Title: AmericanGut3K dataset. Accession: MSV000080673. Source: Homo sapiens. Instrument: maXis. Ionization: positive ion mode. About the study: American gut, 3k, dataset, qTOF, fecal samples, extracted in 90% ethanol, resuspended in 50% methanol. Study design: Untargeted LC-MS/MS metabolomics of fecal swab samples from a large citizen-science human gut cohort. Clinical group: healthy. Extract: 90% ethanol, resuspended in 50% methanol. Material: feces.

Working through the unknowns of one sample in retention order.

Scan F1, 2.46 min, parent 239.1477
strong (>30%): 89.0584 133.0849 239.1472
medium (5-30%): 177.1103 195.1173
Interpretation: [M+H]+ of C10H22O6; probably pentaethylene glycol, OCCOCCOCCOCCOCCO or a near isomer.
Candidates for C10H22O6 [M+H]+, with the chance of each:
- pentaethylene glycol, OCCOCCOCCOCCOCCO: 0.44
- not listed: 0.56

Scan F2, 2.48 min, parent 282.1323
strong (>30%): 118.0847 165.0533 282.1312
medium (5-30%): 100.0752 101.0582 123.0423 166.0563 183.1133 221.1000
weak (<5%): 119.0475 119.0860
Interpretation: Tentative composition C14H20NO5+.

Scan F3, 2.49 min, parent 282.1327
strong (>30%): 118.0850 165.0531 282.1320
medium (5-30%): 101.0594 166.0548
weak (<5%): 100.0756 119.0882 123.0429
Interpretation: Tentative composition C14H20NO5+.

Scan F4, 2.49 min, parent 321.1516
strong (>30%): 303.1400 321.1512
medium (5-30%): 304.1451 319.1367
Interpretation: Mass differences fit H2O to 303.1400.

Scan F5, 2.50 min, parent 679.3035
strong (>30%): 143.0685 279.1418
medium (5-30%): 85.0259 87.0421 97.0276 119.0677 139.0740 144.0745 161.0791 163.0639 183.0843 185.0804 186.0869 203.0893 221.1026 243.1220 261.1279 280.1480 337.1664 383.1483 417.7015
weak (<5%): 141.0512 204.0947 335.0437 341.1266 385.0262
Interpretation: C27H51O19+; most likely C27H50O19 as [M+H]+. No structure assigned. This scan alone may not settle the call.

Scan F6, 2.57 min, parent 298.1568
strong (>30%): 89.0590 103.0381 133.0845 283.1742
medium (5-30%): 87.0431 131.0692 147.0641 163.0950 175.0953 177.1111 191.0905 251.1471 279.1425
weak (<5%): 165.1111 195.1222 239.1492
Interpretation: Small ions: 89.0590 C4H9O2+, 87.0431 C4H7O2+. Commonly read as 89.0590 (polyethylene glycol unit), though other structures fit.

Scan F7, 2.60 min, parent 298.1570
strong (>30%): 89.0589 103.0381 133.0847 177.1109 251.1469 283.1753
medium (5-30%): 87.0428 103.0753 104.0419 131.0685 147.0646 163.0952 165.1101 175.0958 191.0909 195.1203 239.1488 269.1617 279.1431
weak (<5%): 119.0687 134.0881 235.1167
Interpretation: Small ions: 103.0753 C5H11O2+, 89.0589 C4H9O2+, 87.0428 C4H7O2+. Commonly read as 89.0589 (polyethylene glycol unit), though other structures fit.

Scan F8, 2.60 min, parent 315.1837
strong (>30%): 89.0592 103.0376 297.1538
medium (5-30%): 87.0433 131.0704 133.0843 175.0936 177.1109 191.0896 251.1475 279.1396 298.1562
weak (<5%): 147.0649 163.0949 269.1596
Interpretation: Probably not a sample metabolite as such: magnesium adduct ion, MgC15H31O3S+.

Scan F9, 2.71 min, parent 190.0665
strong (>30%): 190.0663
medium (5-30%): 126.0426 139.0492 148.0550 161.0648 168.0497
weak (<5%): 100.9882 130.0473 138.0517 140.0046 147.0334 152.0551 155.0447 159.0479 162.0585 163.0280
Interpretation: Mass differences fit C2H2O to 148.0550.

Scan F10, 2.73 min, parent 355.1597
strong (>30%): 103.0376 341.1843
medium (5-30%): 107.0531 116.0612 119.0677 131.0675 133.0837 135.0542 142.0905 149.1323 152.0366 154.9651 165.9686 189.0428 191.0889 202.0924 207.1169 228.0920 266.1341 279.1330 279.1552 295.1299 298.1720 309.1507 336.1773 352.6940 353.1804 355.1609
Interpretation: Mass differences fit CH2O2 to 309.1507. Tentative composition C14H27O10+. Some main peaks are unassigned, so the spectrum may be mixed.

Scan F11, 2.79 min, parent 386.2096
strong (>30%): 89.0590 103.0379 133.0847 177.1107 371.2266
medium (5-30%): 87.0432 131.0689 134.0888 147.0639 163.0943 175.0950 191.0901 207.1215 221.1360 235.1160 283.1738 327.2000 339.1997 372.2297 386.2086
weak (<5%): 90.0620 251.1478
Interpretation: Probably not a sample metabolite as such: magnesium adduct ion, MgC13H34N2O9+.

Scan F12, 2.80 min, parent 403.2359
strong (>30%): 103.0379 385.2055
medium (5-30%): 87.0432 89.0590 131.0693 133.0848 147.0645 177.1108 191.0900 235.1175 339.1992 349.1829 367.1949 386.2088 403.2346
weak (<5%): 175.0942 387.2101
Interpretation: Probably not a sample metabolite as such: magnesium adduct ion, MgC14H36N4O6Na+.

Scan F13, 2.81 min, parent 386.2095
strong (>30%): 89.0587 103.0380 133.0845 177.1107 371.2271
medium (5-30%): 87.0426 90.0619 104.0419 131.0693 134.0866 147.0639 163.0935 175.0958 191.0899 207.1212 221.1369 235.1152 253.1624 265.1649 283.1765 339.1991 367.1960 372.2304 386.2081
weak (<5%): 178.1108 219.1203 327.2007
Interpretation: Probably not a sample metabolite as such: magnesium adduct ion, MgC13H34N2O9+.

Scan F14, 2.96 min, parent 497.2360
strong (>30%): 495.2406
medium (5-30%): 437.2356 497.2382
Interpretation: Tentative composition C20H42KO11+. This ion alone may not settle the call. Some main peaks are unassigned, so the spectrum may be mixed.

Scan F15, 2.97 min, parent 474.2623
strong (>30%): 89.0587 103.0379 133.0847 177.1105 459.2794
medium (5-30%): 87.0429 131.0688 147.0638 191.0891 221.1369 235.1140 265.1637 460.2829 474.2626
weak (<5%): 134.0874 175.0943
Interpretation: Small ions: 103.0379 C4H7O3+, 89.0587 C4H9O2+, 87.0429 C4H7O2+. Commonly read as 89.0587 (polyethylene glycol unit), though other structures fit.

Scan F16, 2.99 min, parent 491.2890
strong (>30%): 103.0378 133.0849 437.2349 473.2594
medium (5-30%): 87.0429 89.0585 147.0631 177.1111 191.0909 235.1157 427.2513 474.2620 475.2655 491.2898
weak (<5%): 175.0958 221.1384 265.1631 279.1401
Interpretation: Tentative composition C28H44O5P+. The call may need more than this one scan.

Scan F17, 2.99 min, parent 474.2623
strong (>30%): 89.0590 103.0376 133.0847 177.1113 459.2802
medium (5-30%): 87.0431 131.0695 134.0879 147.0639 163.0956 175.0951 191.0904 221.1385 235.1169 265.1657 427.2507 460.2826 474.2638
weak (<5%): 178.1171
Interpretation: Small ions: 103.0376 C4H7O3+, 89.0590 C4H9O2+, 87.0431 C4H7O2+. Commonly read as 89.0590 (polyethylene glycol unit), though other structures fit.

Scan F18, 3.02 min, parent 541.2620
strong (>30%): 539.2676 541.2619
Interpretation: Tentative composition C22H46KO12+. This scan alone may not settle the call.

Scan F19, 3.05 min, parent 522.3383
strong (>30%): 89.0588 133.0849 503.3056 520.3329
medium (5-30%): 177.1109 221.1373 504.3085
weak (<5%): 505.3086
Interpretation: Tentatively undecaethylene glycol, OCCOCCOCCOCCOCCOCCOCCOCCOCCOCCOCCO (C22H46O12, [M+NH4]+). What was isolated is the M+2 isotope of that ion.
